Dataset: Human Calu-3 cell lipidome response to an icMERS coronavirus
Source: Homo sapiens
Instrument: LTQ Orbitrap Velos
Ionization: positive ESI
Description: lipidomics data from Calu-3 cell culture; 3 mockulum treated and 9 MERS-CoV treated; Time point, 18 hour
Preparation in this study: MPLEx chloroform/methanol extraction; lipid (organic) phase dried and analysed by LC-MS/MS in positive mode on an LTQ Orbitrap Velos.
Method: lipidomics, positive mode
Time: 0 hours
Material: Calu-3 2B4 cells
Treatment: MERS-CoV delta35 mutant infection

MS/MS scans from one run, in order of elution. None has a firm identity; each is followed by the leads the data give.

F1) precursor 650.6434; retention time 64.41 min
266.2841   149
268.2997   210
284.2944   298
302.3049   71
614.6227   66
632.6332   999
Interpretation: A weak lead: Cer 42:1;O2, C42H83NO3, [M+H]+. Estimated probability 0.67.
Peak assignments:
  m/z 266.2841 C18H36N+
  m/z 268.2997 C18H38N+
  m/z 284.2944 C18H38NO+
  m/z 302.3049 C18H40NO2+
  m/z 614.6227 C42H80NO+
  m/z 632.6332 C42H82NO2+

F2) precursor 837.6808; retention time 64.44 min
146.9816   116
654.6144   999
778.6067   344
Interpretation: Likely the lipid SM 42:1;O2 (C47H95N2O6P, [M+Na]+). Estimated probability 0.83.
Peak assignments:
  m/z 146.9816 C2H5NaO4P+
  m/z 778.6067 C44H86NNaO6P+

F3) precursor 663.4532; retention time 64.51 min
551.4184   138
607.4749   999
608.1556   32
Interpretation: Composition C42H64O4P+; not identified further. A better scan would help confirm this.

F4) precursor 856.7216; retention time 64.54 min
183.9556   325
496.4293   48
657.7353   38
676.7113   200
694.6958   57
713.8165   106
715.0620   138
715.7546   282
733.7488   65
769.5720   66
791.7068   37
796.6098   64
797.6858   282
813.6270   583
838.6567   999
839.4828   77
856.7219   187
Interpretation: Best ion formula, uncertain: C50H98NO9+. A better scan would help confirm this. Much of the strong signal is not assigned to this ion.

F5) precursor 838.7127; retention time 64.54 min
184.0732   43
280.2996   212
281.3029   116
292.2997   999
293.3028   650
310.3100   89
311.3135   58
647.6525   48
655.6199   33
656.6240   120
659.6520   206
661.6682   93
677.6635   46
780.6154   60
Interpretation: A weak lead: HexCer 44:2;O2, C50H95NO8, [M+H]+. Estimated probability 0.58.
Peak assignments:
  m/z 280.2996 C19H38N+
  m/z 292.2997 C20H38N+
  m/z 310.3100 C20H40NO+
  m/z 656.6240 C48H80+•

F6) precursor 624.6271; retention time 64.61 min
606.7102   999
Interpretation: Composition C40H82NO3+; not identified further. A better scan would help confirm this. Much of the strong signal is not assigned to this ion.

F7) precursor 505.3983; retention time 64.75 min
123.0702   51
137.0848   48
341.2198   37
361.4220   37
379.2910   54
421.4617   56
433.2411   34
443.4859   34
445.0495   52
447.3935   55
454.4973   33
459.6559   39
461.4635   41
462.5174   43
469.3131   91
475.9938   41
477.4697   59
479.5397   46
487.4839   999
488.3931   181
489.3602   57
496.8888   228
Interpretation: Best ion formula, uncertain: C30H53N2O4+. A better scan would help confirm this.

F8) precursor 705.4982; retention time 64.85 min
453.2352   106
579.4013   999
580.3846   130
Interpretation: Best ion formula, uncertain: C45H70O4P+. A better scan would help confirm this.

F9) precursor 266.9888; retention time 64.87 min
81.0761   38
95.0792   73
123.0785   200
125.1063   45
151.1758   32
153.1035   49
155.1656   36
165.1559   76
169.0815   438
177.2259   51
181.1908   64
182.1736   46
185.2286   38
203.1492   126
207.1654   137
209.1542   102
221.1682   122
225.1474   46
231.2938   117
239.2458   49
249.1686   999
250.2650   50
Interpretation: Reads as inorganic or metal-containing ion. A better scan would help confirm this. Estimated probability 0.78.

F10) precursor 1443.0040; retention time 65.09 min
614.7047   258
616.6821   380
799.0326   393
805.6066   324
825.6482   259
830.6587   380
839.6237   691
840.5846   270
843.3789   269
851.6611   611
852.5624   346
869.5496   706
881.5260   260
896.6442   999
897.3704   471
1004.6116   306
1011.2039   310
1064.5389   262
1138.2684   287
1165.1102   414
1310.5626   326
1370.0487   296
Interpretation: Best ion formula, uncertain: C79H146NO17P2+. A better scan would help confirm this. Much of the strong signal is not assigned to this ion.

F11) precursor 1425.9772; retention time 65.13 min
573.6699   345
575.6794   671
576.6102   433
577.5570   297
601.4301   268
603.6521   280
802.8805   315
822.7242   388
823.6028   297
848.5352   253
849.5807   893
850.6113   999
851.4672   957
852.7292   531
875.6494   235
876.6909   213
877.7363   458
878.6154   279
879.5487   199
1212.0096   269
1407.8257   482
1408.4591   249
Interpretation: Best ion formula, uncertain: C79H143O17P2+. This ion alone may not settle the call. Much of the strong signal is not assigned to this ion.

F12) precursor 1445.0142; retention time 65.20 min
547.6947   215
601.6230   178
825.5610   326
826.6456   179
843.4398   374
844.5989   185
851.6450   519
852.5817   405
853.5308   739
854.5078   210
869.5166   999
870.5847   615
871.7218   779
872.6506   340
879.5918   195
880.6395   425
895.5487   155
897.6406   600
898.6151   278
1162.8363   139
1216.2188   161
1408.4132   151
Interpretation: Best ion formula, uncertain: C79H146NO17P2+. The selected precursor is its M+2 isotope peak.

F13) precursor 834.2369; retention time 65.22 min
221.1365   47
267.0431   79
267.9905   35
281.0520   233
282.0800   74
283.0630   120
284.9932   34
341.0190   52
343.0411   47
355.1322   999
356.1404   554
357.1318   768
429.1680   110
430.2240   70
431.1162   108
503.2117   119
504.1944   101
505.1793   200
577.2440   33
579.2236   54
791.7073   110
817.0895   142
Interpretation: Reads as siloxane background ion. A better scan would help confirm this. Estimated probability 0.93.

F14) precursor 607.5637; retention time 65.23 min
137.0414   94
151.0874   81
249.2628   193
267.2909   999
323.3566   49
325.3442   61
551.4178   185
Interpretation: Composition C39H75O4+; not identified further. A better scan would help confirm this.

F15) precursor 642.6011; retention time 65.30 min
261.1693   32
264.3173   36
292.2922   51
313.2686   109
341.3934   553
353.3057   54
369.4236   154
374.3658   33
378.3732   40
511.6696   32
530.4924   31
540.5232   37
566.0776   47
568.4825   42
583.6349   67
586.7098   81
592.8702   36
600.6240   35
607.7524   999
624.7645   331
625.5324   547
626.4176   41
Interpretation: Best ion formula, uncertain: C39H80NO5+.

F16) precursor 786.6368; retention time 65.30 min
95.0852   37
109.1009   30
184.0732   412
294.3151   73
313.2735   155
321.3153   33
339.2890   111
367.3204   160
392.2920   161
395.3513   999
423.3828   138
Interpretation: A weak lead: PE O-40:2, C45H88NO7P, [M+H]+. Estimated probability 0.55.
Peak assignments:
  m/z 184.0732 C5H15NO4P+
  m/z 294.3151 C20H40N+
  m/z 313.2735 C19H37O3+
  m/z 339.2890 C21H39O3+
  m/z 367.3204 C23H43O3+
  m/z 392.2920 C20H43NO4P+
  m/z 395.3513 C25H47O3+
  m/z 423.3828 C27H51O3+

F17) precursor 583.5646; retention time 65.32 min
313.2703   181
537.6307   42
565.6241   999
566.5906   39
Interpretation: Best ion formula, uncertain: C37H75O4+. A better scan would help confirm this. Much of the strong signal is not assigned to this ion.

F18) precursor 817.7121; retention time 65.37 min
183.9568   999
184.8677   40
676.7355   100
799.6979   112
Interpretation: Best ion formula, uncertain: C47H98N2O6P+. A better scan would help confirm this.

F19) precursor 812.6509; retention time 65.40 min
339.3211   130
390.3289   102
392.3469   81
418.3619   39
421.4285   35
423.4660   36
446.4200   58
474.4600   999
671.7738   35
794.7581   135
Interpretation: Composition C47H91NO7P+; not identified further. A better scan would help confirm this.

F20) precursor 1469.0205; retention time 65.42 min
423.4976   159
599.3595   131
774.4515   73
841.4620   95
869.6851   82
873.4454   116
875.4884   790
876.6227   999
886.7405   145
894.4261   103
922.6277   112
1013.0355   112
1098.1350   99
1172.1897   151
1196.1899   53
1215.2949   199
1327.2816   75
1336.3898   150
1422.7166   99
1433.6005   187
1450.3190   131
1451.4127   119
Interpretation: Best ion formula, uncertain: C81H148NO17P2+. A better scan would help confirm this. Much of the strong signal is not assigned to this ion.

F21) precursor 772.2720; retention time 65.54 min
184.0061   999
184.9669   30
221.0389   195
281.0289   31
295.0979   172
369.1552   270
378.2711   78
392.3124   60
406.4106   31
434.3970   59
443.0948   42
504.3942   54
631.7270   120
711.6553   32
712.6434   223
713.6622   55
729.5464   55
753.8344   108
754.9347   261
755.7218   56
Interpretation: Reads as siloxane background ion. A better scan would help confirm this. Estimated probability 0.93.

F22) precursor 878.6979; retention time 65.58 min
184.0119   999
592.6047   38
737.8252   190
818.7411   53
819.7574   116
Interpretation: Best ion formula, uncertain: C52H97NO7P+. A better scan would help confirm this. Estimated probability 0.70.
